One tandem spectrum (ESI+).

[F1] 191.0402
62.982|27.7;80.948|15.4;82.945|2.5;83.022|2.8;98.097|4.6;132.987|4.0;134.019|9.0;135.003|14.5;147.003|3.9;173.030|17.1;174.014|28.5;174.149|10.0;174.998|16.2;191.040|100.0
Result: Losses from the precursor: NH3 to 174.014, H2O to 173.030. RT 0.3 min.

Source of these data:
Species: Homo sapiens
Instrument: Q Exactive
Run details: material: blood plasma
Title: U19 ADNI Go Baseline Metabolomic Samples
